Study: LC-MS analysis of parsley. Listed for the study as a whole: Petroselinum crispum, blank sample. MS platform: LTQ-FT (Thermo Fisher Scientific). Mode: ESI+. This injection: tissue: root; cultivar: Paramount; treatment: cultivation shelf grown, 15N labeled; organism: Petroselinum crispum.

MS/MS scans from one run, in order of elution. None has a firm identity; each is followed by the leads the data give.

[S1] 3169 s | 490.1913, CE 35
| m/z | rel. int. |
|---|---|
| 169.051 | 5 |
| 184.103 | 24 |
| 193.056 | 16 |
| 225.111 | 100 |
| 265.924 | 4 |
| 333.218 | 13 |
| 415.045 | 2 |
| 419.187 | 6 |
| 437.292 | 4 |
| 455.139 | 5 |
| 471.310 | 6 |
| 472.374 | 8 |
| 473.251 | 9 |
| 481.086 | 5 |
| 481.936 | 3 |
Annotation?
Ion formula probably C21H32NO12+.
Peak formulas, by exact mass: 225.111 C12H17O4+

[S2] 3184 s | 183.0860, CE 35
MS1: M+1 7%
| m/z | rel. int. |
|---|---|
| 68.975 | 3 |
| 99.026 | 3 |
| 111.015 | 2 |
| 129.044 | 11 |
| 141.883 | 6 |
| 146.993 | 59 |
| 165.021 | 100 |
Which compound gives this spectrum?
Ion formula probably C6H15O6+. A better scan would help confirm this. Much of the strong signal is not assigned to this ion.

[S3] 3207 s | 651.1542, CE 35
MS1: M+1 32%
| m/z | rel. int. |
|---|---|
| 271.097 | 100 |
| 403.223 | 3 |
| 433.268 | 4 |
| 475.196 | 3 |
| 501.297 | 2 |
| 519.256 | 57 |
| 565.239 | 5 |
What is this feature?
Ion formula C29H31O17+; adduct and structure open. A better scan would help confirm this.
Peak formulas, by exact mass: 271.097 C16H15O4+

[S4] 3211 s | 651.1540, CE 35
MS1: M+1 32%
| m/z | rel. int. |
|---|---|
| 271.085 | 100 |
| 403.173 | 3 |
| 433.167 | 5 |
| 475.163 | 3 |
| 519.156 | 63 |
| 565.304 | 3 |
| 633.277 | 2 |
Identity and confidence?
Ion formula C29H31O17+; adduct and structure open. A better scan would help confirm this. Much of the strong signal is not assigned to this ion.

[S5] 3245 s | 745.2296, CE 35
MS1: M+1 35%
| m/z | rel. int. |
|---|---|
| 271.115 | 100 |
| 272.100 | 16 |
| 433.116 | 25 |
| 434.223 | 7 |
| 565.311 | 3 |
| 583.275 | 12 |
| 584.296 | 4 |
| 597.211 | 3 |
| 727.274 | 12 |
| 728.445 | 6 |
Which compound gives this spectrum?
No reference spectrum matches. Candidate ion formulas, none certain: C32H45N2O14S2+ 0.15.

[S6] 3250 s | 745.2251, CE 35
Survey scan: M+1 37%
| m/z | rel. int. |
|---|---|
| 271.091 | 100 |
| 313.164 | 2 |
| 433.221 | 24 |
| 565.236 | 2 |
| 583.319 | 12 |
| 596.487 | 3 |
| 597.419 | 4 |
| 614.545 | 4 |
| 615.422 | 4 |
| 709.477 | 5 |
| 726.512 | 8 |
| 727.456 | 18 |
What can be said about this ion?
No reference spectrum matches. Candidate ion formulas, none certain: C38H37N2O14+ 0.08.

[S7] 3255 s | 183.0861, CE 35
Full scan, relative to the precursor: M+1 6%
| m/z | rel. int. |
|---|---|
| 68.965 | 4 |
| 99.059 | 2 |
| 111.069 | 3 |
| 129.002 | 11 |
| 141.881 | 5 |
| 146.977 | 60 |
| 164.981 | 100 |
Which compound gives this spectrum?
Likely inorganic or metal-containing ion. A better scan would help confirm this.

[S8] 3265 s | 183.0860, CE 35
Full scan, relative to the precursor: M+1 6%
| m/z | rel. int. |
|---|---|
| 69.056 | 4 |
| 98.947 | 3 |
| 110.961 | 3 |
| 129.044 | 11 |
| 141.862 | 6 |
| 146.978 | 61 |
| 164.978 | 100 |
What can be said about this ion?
Likely inorganic or metal-containing ion.
